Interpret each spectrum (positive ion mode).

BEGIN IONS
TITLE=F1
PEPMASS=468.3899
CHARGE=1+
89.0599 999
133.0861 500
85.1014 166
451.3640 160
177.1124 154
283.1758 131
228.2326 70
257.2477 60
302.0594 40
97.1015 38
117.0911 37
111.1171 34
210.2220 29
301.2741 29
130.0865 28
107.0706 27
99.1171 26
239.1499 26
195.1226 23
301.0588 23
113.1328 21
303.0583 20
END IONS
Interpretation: Neutral losses: NH3 to 451.3640. Ion C24H54NO7+, likely [M+NH4]+ of C24H50O7; structure open. Class: Organooxygen compounds. Confidence 0.81. Elutes at 10.9 min.
Candidates for C24H50O7 [M+NH4]+, with the chance of each: Hexaethylene glycol monododecyl ether, CCCCCCCCCCCCOCCOCCOCCOCCOCCOCCO, p=38%; CCCCCCCCCCC(C)OCCOCCOCCOCCOCCOCCO (in silico), p=5%; something else, p=57%

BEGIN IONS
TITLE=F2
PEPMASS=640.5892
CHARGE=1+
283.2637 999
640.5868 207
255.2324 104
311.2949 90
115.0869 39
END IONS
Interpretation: Fragment formulas: 311.2949 C20H39O2+, 283.2637 C18H35O2+, 255.2324 C16H31O2+. Ion formula probably C39H78NO5+. Elutes at 10.9 min.

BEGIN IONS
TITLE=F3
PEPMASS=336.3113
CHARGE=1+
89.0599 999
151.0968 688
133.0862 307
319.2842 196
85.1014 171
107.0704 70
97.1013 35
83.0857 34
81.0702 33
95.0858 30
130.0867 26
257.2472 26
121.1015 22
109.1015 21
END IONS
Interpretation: Neutral losses: NH3 to 319.2842. [M+NH4]+ of C18H38O4; probably Triethylene Glycol Monododecyl Ether, CCCCCCCCCCCCOCCOCCOCCO or a near isomer. Confidence 0.72. Elutes at 10.9 min.
Candidates for C18H38O4 [M+NH4]+, with the chance of each: Triethylene Glycol Monododecyl Ether, CCCCCCCCCCCCOCCOCCOCCO, p=72%; 2-[2-[2-(10-methylundecoxy)ethoxy]ethoxy]ethanol, CC(C)CCCCCCCCCOCCOCCOCCO, p=6%; 2-[2-[2-(3-methylundecoxy)ethoxy]ethoxy]ethanol, CCCCCCCCC(C)CCOCCOCCOCCO, p=5%; 2-[2-[2-(9-methylundecoxy)ethoxy]ethoxy]ethanol, CCC(C)CCCCCCCCOCCOCCOCCO, p=4%; 2-[2-[2-(5-methylundecoxy)ethoxy]ethoxy]ethanol, CCCCCCC(C)CCCCOCCOCCOCCO, p=3%; something else, p=10%

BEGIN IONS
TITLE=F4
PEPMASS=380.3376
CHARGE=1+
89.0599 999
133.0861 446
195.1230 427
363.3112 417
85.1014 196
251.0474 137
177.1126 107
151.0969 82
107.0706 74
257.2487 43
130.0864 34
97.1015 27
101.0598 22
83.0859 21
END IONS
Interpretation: Neutral losses: NH3 to 363.3112. Fragments: 363.3112 C20H43O5+, 195.1230 C8H19O5+, 85.1014 C6H13+. [M+NH4]+ of C20H42O5; probably 3,6,9,12-Tetraoxatetracosan-1-ol, CCCCCCCCCCCCOCCOCCOCCOCCO or a near isomer. Class: Organooxygen compounds. Confidence 0.83. Elutes at 10.9 min.
Candidates for C20H42O5 [M+NH4]+, with the chance of each: 3,6,9,12-Tetraoxatetracosan-1-ol, CCCCCCCCCCCCOCCOCCOCCOCCO, p=83%; 2-[2-[2-[2-(3-methylundecoxy)ethoxy]ethoxy]ethoxy]ethanol, CCCCCCCCC(C)CCOCCOCCOCCOCCO, p=6%; something else, p=11%

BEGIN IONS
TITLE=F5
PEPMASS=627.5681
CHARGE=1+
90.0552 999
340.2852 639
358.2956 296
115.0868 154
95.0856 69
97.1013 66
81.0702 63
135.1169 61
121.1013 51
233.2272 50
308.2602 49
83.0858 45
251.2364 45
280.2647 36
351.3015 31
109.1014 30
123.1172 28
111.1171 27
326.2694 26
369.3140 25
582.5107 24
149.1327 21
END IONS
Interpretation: Fragments with one fitting formula: 115.0868 C5H11N2O+, 95.0856 C7H11+, 90.0552 C3H8NO2+. Tentative formulas, best first: C37H75N2O5+, score 0.46. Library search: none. Elutes at 11.1 min.

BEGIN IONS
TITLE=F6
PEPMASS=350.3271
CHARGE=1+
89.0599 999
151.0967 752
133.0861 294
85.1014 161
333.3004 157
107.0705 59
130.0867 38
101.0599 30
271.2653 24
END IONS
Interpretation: Neutral losses: NH3 to 333.3004. Tentatively 2-[2-(2-tridecoxyethoxy)ethoxy]ethanol, CCCCCCCCCCCCCOCCOCCOCCO or a related isomer (C19H40O4, [M+NH4]+). Confidence 0.55. Elutes at 11.2 min.
Candidates for C19H40O4 [M+NH4]+, with the chance of each: 2-[2-(2-tridecoxyethoxy)ethoxy]ethanol, CCCCCCCCCCCCCOCCOCCOCCO, p=55%; 2-[2-[2-(11-methyldodecoxy)ethoxy]ethoxy]ethanol, CC(C)CCCCCCCCCCOCCOCCOCCO, p=7%; something else, p=38%

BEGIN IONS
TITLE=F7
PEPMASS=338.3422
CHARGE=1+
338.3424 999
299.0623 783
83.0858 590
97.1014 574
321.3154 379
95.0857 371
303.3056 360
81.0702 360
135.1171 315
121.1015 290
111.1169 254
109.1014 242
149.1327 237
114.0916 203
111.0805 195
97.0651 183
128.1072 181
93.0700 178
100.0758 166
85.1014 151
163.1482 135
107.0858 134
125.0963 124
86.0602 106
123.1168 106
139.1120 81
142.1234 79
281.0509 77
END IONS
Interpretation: Neutral losses: NH3 to 321.3154, H2O + NH3 to 303.3056. Main product ions: 97.1014 C7H13+, 83.0858 C6H11+. Tentatively the lipid FA 22:1 amide (C22H43NO, [M+H]+). Confidence 0.53. Elutes at 11.2 min.

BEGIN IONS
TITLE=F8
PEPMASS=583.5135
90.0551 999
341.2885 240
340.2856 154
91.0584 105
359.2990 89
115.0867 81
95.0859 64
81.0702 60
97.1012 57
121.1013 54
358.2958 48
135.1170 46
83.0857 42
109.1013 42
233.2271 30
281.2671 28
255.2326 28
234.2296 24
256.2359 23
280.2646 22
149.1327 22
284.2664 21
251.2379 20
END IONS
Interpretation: Ion C35H68NO5+, likely [M+H]+ of C35H67NO5; structure open. Class: Carboxylic acids and derivatives. The selected precursor is its M+1 isotope peak. Confidence 0.92. Elutes at 11.2 min.

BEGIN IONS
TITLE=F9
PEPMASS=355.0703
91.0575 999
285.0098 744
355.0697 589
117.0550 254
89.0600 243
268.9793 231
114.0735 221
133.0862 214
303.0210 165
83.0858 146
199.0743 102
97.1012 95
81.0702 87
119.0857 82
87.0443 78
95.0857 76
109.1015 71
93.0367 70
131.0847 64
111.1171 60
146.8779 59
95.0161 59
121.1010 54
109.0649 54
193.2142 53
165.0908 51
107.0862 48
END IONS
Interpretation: Fragments with one fitting formula: 133.0862 C6H13O3+, 117.0550 C5H9O3+, 89.0600 C4H9O2+. Commonly read as 133.0862 (polyethylene glycol unit), 89.0600 (polyethylene glycol unit), though other structures fit. Formula: undetermined. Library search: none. Elutes at 11.2 min.

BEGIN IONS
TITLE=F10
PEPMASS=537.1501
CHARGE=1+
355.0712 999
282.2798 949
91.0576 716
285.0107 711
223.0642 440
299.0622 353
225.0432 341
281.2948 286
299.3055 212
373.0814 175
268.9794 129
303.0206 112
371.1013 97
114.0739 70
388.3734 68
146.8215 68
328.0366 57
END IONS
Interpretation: Likely siloxane background ion. Confidence 0.95. Elutes at 11.2 min.

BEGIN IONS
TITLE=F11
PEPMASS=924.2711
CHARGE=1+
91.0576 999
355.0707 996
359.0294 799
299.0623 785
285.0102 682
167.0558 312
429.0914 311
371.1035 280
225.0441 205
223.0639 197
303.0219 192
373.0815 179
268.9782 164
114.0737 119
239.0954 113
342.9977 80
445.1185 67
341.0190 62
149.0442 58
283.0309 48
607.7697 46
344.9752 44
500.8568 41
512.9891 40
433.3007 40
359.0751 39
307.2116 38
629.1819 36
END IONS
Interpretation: Likely siloxane background ion. Confidence 0.95. Elutes at 11.2 min.

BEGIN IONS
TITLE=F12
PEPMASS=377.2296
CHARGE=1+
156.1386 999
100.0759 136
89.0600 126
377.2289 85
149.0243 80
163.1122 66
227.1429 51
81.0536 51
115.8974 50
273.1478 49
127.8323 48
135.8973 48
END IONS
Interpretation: Fragments with one fitting formula: 156.1386 C9H18NO+, 100.0759 C5H10NO+, 89.0600 C4H9O2+. Tentative formulas, best first: C17H33N2O7+, score 0.12. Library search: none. Elutes at 11.2 min.

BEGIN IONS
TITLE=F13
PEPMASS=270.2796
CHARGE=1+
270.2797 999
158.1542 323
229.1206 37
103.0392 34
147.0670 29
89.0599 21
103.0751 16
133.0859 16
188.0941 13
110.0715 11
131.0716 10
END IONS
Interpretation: Ion C17H36NO+, likely [M+H]+ of C17H35NO; structure open. A better scan would help confirm this. Confidence 0.75. Elutes at 11.2 min.

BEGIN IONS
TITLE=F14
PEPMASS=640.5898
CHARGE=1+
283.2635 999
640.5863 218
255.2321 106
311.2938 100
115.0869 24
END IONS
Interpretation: Fragment formulas: 283.2635 C18H35O2+, 255.2321 C16H31O2+. Ion formula probably C39H78NO5+. Elutes at 11.3 min.

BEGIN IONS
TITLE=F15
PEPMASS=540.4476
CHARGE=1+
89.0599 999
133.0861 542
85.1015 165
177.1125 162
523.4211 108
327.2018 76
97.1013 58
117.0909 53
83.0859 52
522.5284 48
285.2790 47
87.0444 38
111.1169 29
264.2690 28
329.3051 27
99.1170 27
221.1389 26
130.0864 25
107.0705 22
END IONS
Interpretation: Neutral losses: NH3 to 523.4211. Fragments: 523.4211 C28H59O8+, 327.2018 C14H31O8+, 117.0909 C6H13O2+, 97.1013 C7H13+, 85.1015 C6H13+, 83.0859 C6H11+. Tentatively CCCCCCCCCCCCCCOCCOCCOCCOCCOCCOCCOCCO or a related isomer (C28H58O8, [M+NH4]+). Class: Organooxygen compounds. Confidence 0.52. Elutes at 11.3 min.
Candidates for C28H58O8 [M+NH4]+, with the chance of each: CCCCCCCCCCCCCCOCCOCCOCCOCCOCCOCCOCCO, p=50%; something else, p=50%

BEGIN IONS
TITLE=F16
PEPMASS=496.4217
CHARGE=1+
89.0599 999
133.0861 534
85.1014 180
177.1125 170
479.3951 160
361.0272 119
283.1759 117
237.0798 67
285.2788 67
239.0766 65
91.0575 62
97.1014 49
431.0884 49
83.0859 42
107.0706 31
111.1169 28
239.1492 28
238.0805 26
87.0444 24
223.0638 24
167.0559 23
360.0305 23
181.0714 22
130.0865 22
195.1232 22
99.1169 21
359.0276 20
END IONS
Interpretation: Neutral losses: NH3 to 479.3951. Tentatively 3,6,9,12,15,18-Hexaoxadotriacontan-1-ol, CCCCCCCCCCCCCCOCCOCCOCCOCCOCCOCCO or a related isomer (C26H54O7, [M+NH4]+). Confidence 0.52. Elutes at 11.3 min.
Candidates for C26H54O7 [M+NH4]+, with the chance of each: 3,6,9,12,15,18-Hexaoxadotriacontan-1-ol, CCCCCCCCCCCCCCOCCOCCOCCOCCOCCOCCO, p=45%; something else, p=55%

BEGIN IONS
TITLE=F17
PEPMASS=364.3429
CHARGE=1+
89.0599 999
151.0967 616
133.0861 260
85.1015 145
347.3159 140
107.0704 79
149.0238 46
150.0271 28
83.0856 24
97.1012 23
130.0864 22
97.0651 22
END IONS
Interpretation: Neutral losses: NH3 to 347.3159. Tentatively 2-[2-(2-tetradecoxyethoxy)ethoxy]ethanol, CCCCCCCCCCCCCCOCCOCCOCCO or a related isomer (C20H42O4, [M+NH4]+). Confidence 0.53. Elutes at 11.4 min.
Candidates for C20H42O4 [M+NH4]+, with the chance of each: 2-[2-(2-tetradecoxyethoxy)ethoxy]ethanol, CCCCCCCCCCCCCCOCCOCCOCCO, p=45%; something else, p=55%

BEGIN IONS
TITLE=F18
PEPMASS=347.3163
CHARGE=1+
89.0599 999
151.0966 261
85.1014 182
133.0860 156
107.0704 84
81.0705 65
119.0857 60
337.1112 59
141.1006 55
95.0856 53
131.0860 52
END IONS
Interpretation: [M+H]+ of C20H42O4; probably 2-[2-(2-tetradecoxyethoxy)ethoxy]ethanol, CCCCCCCCCCCCCCOCCOCCOCCO or a near isomer. Class: Organooxygen compounds. Confidence 0.71. Elutes at 11.4 min.
Candidates for C20H42O4 [M+H]+, with the chance of each: 2-[2-(2-tetradecoxyethoxy)ethoxy]ethanol, CCCCCCCCCCCCCCOCCOCCOCCO, p=71%; something else, p=29%

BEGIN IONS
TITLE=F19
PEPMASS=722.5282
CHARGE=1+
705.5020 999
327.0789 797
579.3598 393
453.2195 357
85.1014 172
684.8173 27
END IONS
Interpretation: Neutral losses: NH3 to 705.5020. Fragments: 705.5020 C45H70O4P+, 579.3598 C36H52O4P+, 327.0789 C18H16O4P+. Ion formula probably C45H73NO4P+. Confidence 0.51. Elutes at 11.4 min.
Candidates for C45H69O4P [M+NH4]+, with the chance of each: tris(4-nonylphenyl) phosphate, CCCCCCCCCc1ccc(OP(=O)(Oc2ccc(CCCCCCCCC)cc2)Oc2ccc(CCCCCCCCC)cc2)cc1, p=20%; tris(2-nonylphenyl) phosphate, CCCCCCCCCc1ccccc1OP(=O)(Oc1ccccc1CCCCCCCCC)Oc1ccccc1CCCCCCCCC, p=5%; (3-nonylphenyl) bis(4-nonylphenyl) phosphate, CCCCCCCCCc1ccc(OP(=O)(Oc2ccc(CCCCCCCCC)cc2)Oc2cccc(CCCCCCCCC)c2)cc1, p=3%; CC(C)CCCCCCc1ccc(OP(=O)(Oc2ccc(CCCCCCC(C)C)cc2)Oc2ccc(CCCCCCC(C)C)cc2)cc1 (in silico), p=3%; something else, p=69%

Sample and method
Instrument: Q Exactive
Run type: blank
Study: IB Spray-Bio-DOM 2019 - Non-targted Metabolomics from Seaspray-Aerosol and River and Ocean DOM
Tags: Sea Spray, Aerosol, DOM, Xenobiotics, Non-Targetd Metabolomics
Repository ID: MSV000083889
